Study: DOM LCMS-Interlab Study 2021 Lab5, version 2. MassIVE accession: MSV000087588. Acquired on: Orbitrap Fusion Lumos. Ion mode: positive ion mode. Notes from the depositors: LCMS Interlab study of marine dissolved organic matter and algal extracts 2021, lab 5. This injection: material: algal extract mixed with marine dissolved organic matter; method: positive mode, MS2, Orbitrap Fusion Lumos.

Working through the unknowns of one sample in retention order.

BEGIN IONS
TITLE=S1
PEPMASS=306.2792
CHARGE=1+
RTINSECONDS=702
71.085 3 C5H11+
110.060 38 C6H8NO+
123.068 2
124.075 19 C7H10NO+
306.279 100 C20H36NO+ (precursor)
END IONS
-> [M+H]+ of C20H35NO; a weak lead is 4-(tetradecylamino)phenol, CCCCCCCCCCCCCCNc1ccc(O)cc1 or something close to it. Class: Organonitrogen compounds. (p = 0.62).
Chance of each structure for C20H35NO [M+H]+: 4-(tetradecylamino)phenol, CCCCCCCCCCCCCCNc1ccc(O)cc1 (0.62); CCCCCCCCCCCCCNc1ccc(OC)cc1 (0.09); 4-(12-methyltridecylamino)phenol, CC(C)CCCCCCCCCCCNc1ccc(O)cc1 (0.08); not listed (0.21)

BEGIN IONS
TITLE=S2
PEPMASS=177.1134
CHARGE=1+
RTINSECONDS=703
53.026 10
54.034 44 C3H4N+
67.041 21
68.049 26 C4H6N+
81.044 10 C4H5N2+ loss of C5H8N2
82.052 23
83.056 15
83.060 18 C4H7N2+ loss of C5H6N2
84.055 10 C3H6N3+ loss of C6H7N
93.044 16 C5H5N2+ loss of C4H8N2
94.048 9
94.052 46 C5H6N2+•
95.056 52
95.060 59 C5H7N2+ loss of C4H6N2
96.063 13
96.068 9
108.068 10 C6H8N2+•
109.071 11
109.076 17 C6H9N2+ loss of C3H4N2
122.071 13 C6H8N3+ loss of C3H5N
134.071 39 C7H8N3+ loss of C2H5N
135.067 19 C6H7N4+ loss of C3H6
135.074 90
135.079 28 C7H9N3+•
136.075 23
136.082 100
136.087 52 C7H10N3+ loss of C2H3N
177.113 64 C9H13N4+ (precursor)
END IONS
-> Best ion formula, uncertain: C9H13N4+. (p = 0.82)

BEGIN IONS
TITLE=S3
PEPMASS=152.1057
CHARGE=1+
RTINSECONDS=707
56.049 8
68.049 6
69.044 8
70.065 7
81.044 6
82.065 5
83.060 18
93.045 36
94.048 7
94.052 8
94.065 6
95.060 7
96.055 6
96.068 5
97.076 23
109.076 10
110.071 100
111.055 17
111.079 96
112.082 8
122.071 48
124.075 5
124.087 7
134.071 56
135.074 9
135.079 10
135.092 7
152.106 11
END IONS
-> Neutral losses: NH3 to 135.079. Low-mass fragments fit 124.087 C6H10N3+, 124.075 C7H10NO+, 122.071 C6H8N3+, 110.071 C5H8N3+, 109.076 C6H9N2+, 97.076 C5H9N2+, 96.055 C4H6N3+, 95.060 C5H7N2+, 94.065 C6H8N+, 93.045 C5H5N2+, 83.060 C4H7N2+, 82.065 C5H8N+, 81.044 C4H5N2+, 70.065 C4H8N+, 68.049 C4H6N+, 56.049 C3H6N+. Possible markers: 110.071 (histidine immonium). Formula: undetermined. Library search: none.

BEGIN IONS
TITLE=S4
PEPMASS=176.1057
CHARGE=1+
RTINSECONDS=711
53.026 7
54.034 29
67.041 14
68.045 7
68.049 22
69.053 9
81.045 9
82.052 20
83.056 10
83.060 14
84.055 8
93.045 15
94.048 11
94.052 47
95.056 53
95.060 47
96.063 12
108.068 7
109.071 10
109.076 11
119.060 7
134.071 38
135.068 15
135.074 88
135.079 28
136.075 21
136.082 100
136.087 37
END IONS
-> Low-mass fragments fit 136.087 C7H10N3+, 134.071 C7H8N3+, 119.060 C7H7N2+, 109.076 C6H9N2+, 68.049 C4H6N+, 54.034 C3H4N+. Formula: undetermined. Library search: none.

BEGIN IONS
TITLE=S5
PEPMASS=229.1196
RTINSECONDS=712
54.034 4 C3H4N+
65.026 11 C4H3N+•
67.029 8 C3H3N2+
67.054 5 C5H7+
81.044 5 C4H5N2+
106.040 89 C5H4N3+
106.052 12 C6H6N2+•
120.055 6 C6H6N3+
122.071 6 C6H8N3+
124.063 6
133.101 4
146.071 5 C8H8N3+ loss of C3H5N3
147.066 100 C7H7N4+ loss of C4H6N2
147.079 19 C8H9N3+•
161.082 9 C8H9N4+ loss of C3H4N2
165.090 8
171.066 5 C9H7N4+ loss of C2H6N2
173.082 6 C9H9N4+ loss of C2H4N2
187.098 35 C10H11N4+ loss of CH2N2
188.093 31 C9H10N5+ loss of C2H3N
188.105 66 C10H12N4+•
206.104 7
212.093 6 C11H10N5+ loss of NH3
229.120 39 C11H13N6+ (precursor)
END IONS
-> Best ion formula, uncertain: C11H13N6+. (p = 0.57)

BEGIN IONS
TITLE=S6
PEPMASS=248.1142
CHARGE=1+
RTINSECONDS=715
95.060 12 C5H7N2+
120.055 6 C6H6N3+
137.082 59 C6H9N4+
161.082 100 C8H9N4+ loss of C3H5NO2
165.077 9 C7H9N4O+ loss of C4H5NO
179.093 58 C8H11N4O+ loss of C3H3NO
202.109 8 C10H12N5+ loss of CH2O2
207.087 8 C9H11N4O2+ loss of C2H3N
220.119 11 C10H14N5O+ loss of CO
END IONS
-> Best ion formula, uncertain: C11H14N5O2+. (p = 0.61)

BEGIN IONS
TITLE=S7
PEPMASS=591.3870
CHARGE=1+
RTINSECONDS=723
111.019 2
151.910 2
171.154 2
279.120 11 C13H20NaO5+
335.146 4 C16H24NaO6+
344.863 2
591.386 100 C32H56NaO8+ (precursor)
END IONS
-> Likely formula C32H56O8 ([M+Na]+, ion C32H56NaO8+). (p = 0.80)

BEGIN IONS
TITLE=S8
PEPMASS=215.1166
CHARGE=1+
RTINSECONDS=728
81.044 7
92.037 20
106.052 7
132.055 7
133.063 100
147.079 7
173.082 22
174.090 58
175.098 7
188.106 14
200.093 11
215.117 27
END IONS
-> Neutral losses: HCN to 188.106. Low-mass fragments fit 173.082 C9H9N4+, 81.044 C4H5N2+. Formula: undetermined. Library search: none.

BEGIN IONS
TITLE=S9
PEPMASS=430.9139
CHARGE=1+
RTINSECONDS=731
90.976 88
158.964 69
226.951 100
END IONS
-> Likely inorganic or metal-containing ion. (p = 0.80)

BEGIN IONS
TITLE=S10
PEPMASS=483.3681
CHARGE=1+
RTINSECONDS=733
69.070 4 C5H9+
71.085 11 C5H11+
79.013 1
81.070 6 C6H9+
83.085 31 C6H11+
85.101 6 C6H13+
93.070 2 C7H9+
95.085 10 C7H11+
97.101 3 C7H13+
109.101 7 C8H13+
111.080 21 C7H11O+
121.064 2 C8H9O+
123.116 2 C9H15+
135.927 1
137.132 2 C10H17+
139.075 13 C8H11O2+
143.106 6 C8H15O2+
157.086 18 C8H13O3+
158.964 2
171.101 2 C9H15O3+
189.112 30 C9H17O4+
198.056 1
239.236 3 C16H31O+
346.791 2
357.246 2
428.454 2
443.917 2
483.368 100 C28H51O6+ (precursor)
END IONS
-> Best ion formula, uncertain: C28H51O6+.

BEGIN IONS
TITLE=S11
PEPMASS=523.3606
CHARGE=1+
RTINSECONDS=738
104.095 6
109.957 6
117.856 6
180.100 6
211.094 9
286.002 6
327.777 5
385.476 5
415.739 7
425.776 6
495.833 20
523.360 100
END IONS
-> Best ion formula, uncertain: C28H52NaO7+. Another ion of the same compound would help confirm this.

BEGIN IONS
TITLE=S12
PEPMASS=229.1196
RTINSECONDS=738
65.026 13 C4H3N+•
106.040 78 C5H4N3+
106.052 15 C6H6N2+•
122.071 6 C6H8N3+
124.063 5
133.101 5
147.066 100 C7H7N4+ loss of C4H6N2
147.079 26 C8H9N3+•
161.082 7 C8H9N4+ loss of C3H4N2
165.089 10
171.066 5 C9H7N4+ loss of C2H6N2
173.082 7 C9H9N4+ loss of C2H4N2
183.117 4
187.097 34 C10H11N4+ loss of CH2N2
188.093 39 C9H10N5+ loss of C2H3N
188.105 71 C10H12N4+•
202.108 6 C10H12N5+ loss of HCN
206.104 10
212.093 6 C11H10N5+ loss of NH3
229.120 36 C11H13N6+ (precursor)
END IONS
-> Best ion formula, uncertain: C11H13N6+. (p = 0.57)

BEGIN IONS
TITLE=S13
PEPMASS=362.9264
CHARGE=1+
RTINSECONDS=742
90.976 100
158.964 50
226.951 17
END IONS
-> Likely inorganic or metal-containing ion. (p = 0.80)

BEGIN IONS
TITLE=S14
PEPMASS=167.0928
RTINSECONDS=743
121.028 5
125.082 100 C5H9N4+ loss of C2H2O
126.085 10
149.023 25
167.093 7 C7H11N4O+ (precursor)
END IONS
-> Likely formula C7H10N4O ([M+H]+, ion C7H11N4O+). Class: Organonitrogen compounds. (p = 0.77).
Chance of each structure for C7H10N4O [M+H]+: CC(=O)Nc1nc(C)nc(C)n1 (in silico) (0.13); CC(=O)Nc1nnc(C)c(C)n1 (in silico) (0.08); not listed (0.79)

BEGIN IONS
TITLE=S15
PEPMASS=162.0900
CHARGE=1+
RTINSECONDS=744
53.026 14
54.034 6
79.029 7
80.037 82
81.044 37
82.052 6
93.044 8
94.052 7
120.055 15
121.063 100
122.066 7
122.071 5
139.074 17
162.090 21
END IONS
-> Low-mass fragments fit 122.071 C6H8N3+, 120.055 C6H6N3+, 93.044 C5H5N2+, 54.034 C3H4N+. Formula: undetermined. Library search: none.

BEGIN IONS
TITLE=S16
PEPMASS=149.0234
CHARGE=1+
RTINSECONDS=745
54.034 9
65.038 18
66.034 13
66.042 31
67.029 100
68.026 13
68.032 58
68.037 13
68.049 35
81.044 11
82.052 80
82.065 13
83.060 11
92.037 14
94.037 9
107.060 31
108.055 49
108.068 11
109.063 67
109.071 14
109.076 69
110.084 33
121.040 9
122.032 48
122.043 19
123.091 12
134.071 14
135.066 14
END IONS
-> Best ion formula, uncertain: C8H5O3+. A better scan would help confirm this. Some main peaks are unassigned, so the spectrum may be mixed.

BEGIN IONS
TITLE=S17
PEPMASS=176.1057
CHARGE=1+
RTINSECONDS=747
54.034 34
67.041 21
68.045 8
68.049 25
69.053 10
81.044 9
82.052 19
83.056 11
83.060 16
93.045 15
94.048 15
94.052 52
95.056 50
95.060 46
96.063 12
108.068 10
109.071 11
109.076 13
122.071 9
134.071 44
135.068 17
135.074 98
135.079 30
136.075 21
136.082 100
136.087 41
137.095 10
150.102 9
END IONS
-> Low-mass fragments fit 136.087 C7H10N3+, 134.071 C7H8N3+, 122.071 C6H8N3+, 109.076 C6H9N2+, 68.049 C4H6N+, 54.034 C3H4N+. Formula: undetermined. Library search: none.

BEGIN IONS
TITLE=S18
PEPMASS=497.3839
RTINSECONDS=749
69.070 3 C5H9+
71.085 9 C5H11+
79.054 2 C6H7+
81.070 6 C6H9+
83.085 8 C6H11+
85.101 6 C6H13+
93.070 2 C7H9+
95.085 9 C7H11+
97.101 23 C7H13+
107.085 8 C8H11+
109.101 5 C8H13+
123.117 2 C9H15+
125.096 37 C8H13O+
135.080 7 C9H11O+
153.091 7 C9H13O2+
157.122 4 C9H17O2+
171.101 2 C9H15O3+
185.117 2 C10H17O3+
203.128 24 C10H19O4+
239.237 4 C16H31O+
497.383 100 C29H53O6+ (precursor)
END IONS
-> Best ion formula, uncertain: C29H53O6+. (p = 0.80)

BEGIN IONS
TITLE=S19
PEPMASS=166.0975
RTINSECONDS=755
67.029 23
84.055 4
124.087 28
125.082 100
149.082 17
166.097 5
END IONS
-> Best ion formula, uncertain: C8H12N3O+. The call may need more than this one scan.
